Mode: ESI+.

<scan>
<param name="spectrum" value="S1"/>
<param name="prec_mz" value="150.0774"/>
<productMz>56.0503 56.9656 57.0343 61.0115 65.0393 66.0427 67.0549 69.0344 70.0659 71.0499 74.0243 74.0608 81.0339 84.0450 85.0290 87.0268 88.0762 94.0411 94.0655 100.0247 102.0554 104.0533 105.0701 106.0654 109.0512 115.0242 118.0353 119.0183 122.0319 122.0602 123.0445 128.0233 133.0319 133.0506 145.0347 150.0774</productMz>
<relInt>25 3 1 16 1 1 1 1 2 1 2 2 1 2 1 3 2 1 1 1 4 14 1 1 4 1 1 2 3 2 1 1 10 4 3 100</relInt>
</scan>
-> [M+H]+ of C6H7N5, probably CNc1ncnc2nc[nH]c12. Energy setting: 27.5.

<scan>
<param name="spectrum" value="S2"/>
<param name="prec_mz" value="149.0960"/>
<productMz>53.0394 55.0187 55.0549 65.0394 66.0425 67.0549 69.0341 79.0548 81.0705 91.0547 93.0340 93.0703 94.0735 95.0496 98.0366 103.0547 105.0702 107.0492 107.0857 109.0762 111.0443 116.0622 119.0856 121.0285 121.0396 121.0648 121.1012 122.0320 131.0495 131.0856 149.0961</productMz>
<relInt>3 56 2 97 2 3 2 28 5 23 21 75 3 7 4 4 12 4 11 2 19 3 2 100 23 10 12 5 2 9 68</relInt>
<label>"" "C3H3O+ (loss of C7H10)" "" "C5H5+ (loss of C5H8O)" "" "" "" "C6H7+ (loss of C4H6O)" "C6H9+ (loss of C4H4O)" "C7H7+ (loss of C3H6O)" "C6H5O+ (loss of C4H8)" "C7H9+ (loss of C3H4O)" "" "C6H7O+ (loss of C4H6)" "" "C8H7+ (loss of C2H6O)" "C8H9+ (loss of C2H4O)" "" "C8H11+ (loss of C2H2O)" "" "" "" "" "" "" "C8H9O+ (loss of C2H4)" "C9H13+ (loss of CO)" "" "" "C10H11+ (loss of H2O)" "precursor"</label>
</scan>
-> The ion is C10H13O+. Energy setting: 27.5.

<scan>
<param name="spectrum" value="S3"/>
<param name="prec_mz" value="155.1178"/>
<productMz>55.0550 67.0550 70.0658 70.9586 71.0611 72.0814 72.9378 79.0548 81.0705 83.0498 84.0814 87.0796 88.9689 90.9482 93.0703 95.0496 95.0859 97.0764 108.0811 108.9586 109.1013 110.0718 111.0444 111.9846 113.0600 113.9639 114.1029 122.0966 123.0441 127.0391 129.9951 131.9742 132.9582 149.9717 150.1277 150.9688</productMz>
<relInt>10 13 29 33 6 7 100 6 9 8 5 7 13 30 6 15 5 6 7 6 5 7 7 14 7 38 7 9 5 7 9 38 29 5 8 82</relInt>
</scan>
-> Tentative composition C8H15N2O+. The call may need more than this one scan. Much of the strong signal is not assigned to this ion. Energy setting: 27.5.

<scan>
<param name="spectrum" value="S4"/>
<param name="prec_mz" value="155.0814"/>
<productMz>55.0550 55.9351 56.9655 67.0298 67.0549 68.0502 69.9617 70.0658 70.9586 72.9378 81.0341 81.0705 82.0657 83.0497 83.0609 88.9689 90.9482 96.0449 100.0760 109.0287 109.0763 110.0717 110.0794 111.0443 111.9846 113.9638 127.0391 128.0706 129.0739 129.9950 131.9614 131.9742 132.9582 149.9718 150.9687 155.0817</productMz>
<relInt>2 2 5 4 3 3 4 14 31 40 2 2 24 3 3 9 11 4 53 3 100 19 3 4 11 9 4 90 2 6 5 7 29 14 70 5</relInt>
<label>"" "" "" "" "" "" "" "C4H8N+ (loss of C3H3NO2)" "" "" "" "" "C5H8N+ (loss of C2H3NO2)" "" "" "" "" "" "C5H10NO+ (loss of C2HNO)" "" "C6H9N2+ (loss of CH2O2)" "" "" "C6H7O2+ (loss of CH4N2)" "" "" "" "C6H10NO2+ (loss of HCN)" "" "" "" "" "" "" "" "precursor"</label>
</scan>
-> Ion C7H11N2O2+, likely [M+H]+ of C7H10N2O2; structure open. Energy setting: 27.5.

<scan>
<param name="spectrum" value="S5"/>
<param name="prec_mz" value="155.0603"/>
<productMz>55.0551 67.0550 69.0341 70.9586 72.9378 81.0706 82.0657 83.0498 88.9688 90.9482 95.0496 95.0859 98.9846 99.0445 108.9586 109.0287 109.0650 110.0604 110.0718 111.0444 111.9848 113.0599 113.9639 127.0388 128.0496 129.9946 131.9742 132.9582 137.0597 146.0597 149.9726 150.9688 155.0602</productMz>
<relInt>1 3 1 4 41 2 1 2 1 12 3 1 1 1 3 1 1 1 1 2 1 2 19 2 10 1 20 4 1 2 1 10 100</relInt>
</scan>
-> Tentative composition C10H7N2+. The call may need more than this one scan. Energy setting: 27.5.

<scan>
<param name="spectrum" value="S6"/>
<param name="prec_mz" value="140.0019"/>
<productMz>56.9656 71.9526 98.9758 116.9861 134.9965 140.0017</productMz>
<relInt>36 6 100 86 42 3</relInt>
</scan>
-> Reads as inorganic or metal-containing ion. Energy setting: 27.5.

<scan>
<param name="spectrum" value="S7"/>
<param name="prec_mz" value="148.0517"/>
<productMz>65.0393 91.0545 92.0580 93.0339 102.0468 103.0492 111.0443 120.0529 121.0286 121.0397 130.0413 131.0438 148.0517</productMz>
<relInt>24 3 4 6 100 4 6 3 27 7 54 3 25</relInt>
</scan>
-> Losses from the precursor: H2O to 130.0413, CH2O2 to 102.0468. Small ions: 111.0443 C6H7O2+, 93.0339 C6H5O+. Formula: undetermined. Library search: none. Energy setting: 27.5.

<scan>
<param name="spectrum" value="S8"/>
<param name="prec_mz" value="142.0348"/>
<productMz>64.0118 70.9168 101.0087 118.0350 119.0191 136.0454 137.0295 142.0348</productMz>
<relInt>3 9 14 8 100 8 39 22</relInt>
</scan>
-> Probably not a sample metabolite as such: magnesium adduct ion, MgC4H8NO3+. Energy setting: 27.5.

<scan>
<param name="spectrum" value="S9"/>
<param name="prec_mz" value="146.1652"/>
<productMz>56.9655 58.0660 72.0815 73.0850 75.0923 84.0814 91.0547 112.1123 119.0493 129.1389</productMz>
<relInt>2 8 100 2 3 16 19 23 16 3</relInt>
<label>"" "C3H8N+ (loss of C4H12N2)" "C4H10N+ (loss of C3H10N2)" "" "" "" "" "" "" ""</label>
</scan>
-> [M+H]+ of C7H19N3, probably spermidine, NCCCCNCCCN. Likely class: Organonitrogen compounds. Energy setting: 27.5.
Structure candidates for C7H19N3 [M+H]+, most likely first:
  spermidine, NCCCCNCCCN (0.89)
  none of these (0.11)

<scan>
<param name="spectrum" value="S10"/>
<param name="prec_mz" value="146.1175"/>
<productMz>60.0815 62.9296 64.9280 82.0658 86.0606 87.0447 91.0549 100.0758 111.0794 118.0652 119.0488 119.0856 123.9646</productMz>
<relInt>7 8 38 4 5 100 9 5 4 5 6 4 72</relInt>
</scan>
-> [M]+ of C7H16NO2, probably Acetylcholine, CC(=O)OCC[N+](C)(C)C. Much of the strong signal is not assigned to this ion. Energy setting: 27.5.

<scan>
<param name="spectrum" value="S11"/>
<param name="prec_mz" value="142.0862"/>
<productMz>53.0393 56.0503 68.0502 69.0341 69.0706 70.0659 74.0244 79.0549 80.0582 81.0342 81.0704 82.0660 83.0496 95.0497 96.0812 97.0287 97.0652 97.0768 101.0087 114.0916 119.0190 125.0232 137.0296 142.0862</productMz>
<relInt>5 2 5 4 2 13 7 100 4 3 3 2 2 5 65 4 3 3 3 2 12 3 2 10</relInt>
<label>"C4H5+ (loss of C3H7NO2)" "" "C4H6N+ (loss of C3H6O2)" "C4H5O+ (loss of C3H7NO)" "" "C4H8N+ (loss of C3H4O2)" "C2H4NO2+ (loss of C5H8)" "C6H7+ (loss of CH5NO2)" "" "" "" "" "" "C6H7O+ (loss of CH5NO)" "C6H10N+ (loss of CH2O2)" "" "" "" "" "" "" "" "" "precursor"</label>
</scan>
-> Ion C7H12NO2+, likely [M+H]+ of C7H11NO2; structure open. Energy setting: 27.5.

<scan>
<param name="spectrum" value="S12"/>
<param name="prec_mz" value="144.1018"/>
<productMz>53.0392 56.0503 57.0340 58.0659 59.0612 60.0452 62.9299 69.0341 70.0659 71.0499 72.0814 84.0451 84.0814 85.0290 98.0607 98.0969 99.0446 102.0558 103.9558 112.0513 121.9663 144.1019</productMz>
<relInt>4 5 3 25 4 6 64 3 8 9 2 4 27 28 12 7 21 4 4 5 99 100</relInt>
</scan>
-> The ion is C7H14NO2+. Energy setting: 27.5.

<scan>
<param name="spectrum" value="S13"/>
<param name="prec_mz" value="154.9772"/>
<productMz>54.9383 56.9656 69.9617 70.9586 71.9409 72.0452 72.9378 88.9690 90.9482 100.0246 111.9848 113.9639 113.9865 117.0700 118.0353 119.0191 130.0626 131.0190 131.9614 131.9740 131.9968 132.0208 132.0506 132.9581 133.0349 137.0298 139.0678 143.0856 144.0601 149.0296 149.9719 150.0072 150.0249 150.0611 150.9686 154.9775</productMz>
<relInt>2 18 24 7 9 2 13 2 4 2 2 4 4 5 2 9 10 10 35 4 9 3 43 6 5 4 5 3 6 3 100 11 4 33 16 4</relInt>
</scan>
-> Reads as inorganic or metal-containing ion. Energy setting: 27.5.

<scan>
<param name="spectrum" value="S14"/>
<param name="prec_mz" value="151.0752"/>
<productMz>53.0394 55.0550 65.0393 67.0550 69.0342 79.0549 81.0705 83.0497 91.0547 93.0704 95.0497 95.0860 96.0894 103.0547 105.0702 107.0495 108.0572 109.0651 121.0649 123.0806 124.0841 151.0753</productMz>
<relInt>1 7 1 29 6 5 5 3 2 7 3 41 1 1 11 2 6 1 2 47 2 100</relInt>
<label>"" "C4H7+ (loss of C5H4O2)" "" "C5H7+ (loss of C4H4O2)" "C4H5O+ (loss of C5H6O)" "C6H7+ (loss of C3H4O2)" "C6H9+ (loss of C3H2O2)" "C5H7O+ (loss of C4H4O)" "C7H7+ (loss of C2H4O2)" "C7H9+ (loss of C2H2O2)" "C6H7O+ (loss of C3H4O)" "C7H11+ (loss of C2O2)" "" "" "C8H9+ (loss of CH2O2)" "" "C7H8O+•" "" "" "C8H11O+ (loss of CO)" "" "precursor"</label>
</scan>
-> Ion C9H11O2+, likely [M+H]+ of C9H10O2; structure open. Energy setting: 27.5.
Structure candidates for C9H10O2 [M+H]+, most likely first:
  2-Ethyl-4-(2-furanyl)-2-propenal, CCC(C=O)=Cc1ccco1 (0.12)
  2-methyl-3-(3-methylfuran-2-yl)prop-2-enal, CC(C=O)=Cc1occc1C (0.06)
  none of these (0.82)

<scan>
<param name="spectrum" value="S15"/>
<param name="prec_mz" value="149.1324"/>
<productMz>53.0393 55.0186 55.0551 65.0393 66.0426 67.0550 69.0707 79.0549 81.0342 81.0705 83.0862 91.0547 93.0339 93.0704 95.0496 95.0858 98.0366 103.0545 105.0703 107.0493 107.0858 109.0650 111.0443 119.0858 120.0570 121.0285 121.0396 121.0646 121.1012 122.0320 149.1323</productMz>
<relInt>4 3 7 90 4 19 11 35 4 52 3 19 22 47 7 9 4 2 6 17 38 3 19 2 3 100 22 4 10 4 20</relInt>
<label>"C4H5+ (loss of C7H12)" "" "C4H7+ (loss of C7H10)" "C5H5+ (loss of C6H12)" "" "C5H7+ (loss of C6H10)" "C5H9+ (loss of C6H8)" "C6H7+ (loss of C5H10)" "" "C6H9+ (loss of C5H8)" "" "C7H7+ (loss of C4H10)" "" "C7H9+ (loss of C4H8)" "" "C7H11+ (loss of C4H6)" "" "" "C8H9+ (loss of C3H8)" "" "C8H11+ (loss of C3H6)" "" "" "" "" "" "" "" "C9H13+ (loss of C2H4)" "" "precursor"</label>
</scan>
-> The ion is C11H17+. Energy setting: 27.5.

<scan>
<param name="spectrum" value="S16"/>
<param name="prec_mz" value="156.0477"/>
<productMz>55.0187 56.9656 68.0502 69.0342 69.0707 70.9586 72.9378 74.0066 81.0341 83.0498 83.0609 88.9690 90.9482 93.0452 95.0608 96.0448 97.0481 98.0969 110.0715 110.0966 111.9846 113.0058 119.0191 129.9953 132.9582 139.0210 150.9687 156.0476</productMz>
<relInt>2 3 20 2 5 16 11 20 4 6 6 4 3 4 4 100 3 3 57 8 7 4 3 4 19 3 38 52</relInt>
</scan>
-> Tentative composition C7H10NOS+. Energy setting: 27.5.

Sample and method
Organism listed for the study: Passiflora edulis
Instrument: Q Exactive
Study: Reference metabolome of Passiflora edulis, several tissues, redundant spectra removed
